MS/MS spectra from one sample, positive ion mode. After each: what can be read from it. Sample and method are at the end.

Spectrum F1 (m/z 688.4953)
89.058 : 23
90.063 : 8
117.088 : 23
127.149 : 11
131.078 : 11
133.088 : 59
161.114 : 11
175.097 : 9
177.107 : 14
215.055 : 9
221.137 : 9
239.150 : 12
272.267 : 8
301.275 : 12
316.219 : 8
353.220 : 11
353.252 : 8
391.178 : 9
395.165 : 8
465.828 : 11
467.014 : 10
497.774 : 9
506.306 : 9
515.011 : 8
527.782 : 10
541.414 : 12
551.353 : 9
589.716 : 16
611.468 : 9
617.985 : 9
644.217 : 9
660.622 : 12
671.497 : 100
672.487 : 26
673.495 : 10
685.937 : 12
By mass alone: 127.149 C9H19+, 89.058 C4H9O2+. Commonly read as 89.058 (polyethylene glycol unit), though other structures fit. tR 395 s.

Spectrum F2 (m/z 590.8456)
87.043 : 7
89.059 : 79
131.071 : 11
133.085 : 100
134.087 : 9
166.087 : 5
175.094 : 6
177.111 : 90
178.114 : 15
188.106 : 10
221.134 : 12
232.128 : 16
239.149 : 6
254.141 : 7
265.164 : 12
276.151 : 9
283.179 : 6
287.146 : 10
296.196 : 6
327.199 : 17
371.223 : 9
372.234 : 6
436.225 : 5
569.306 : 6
By mass alone: 89.059 C4H9O2+, 87.043 C4H7O2+. Commonly read as 89.059 (polyethylene glycol unit), though other structures fit. tR 216 s.

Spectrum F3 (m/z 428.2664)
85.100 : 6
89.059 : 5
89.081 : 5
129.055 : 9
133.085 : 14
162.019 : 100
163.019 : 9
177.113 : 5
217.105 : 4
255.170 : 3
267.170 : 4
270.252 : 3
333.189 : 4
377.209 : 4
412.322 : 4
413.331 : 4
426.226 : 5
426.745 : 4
By mass alone: 89.059 C4H9O2+, 85.100 C6H13+. tR 429 s.

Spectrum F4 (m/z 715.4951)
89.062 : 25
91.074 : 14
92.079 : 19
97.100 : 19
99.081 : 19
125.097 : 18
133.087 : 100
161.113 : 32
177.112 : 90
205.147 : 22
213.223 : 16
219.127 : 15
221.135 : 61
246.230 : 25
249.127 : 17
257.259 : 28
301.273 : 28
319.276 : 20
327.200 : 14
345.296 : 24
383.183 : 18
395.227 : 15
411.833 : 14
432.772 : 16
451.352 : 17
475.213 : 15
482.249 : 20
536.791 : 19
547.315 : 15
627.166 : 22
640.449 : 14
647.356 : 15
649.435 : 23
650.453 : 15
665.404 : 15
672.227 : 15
By mass alone: 97.100 C7H13+, 91.074 C4H11O2+, 89.062 C4H9O2+. Commonly read as 89.062 (polyethylene glycol unit), though other structures fit. tR 394 s.

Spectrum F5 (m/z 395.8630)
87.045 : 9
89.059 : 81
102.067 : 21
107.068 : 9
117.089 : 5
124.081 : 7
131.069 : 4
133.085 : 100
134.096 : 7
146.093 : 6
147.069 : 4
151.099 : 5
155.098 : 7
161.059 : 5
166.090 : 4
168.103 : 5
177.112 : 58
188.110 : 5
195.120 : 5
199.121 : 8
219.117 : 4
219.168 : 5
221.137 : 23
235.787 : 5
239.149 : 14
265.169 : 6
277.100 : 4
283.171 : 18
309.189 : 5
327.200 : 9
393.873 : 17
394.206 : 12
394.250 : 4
By mass alone: 89.059 C4H9O2+, 87.045 C4H7O2+. Commonly read as 89.059 (polyethylene glycol unit), though other structures fit. tR 215 s.

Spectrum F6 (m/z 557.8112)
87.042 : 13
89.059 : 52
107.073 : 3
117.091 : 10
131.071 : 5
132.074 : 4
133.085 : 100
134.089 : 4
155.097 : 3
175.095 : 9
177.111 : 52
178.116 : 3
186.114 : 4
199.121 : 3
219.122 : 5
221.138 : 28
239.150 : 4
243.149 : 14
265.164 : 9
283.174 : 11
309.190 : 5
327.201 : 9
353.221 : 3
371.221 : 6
By mass alone: 89.059 C4H9O2+, 87.042 C4H7O2+. Commonly read as 89.059 (polyethylene glycol unit), though other structures fit. tR 213 s.

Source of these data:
Species: Homo sapiens
Instrument: maXis
Clinical group: healthy
Method: C18 reverse phase, ESI positive, maXis
Material: facial skin swab
Extract: ethanol-water 1:1
Title: Shiseido skin samples
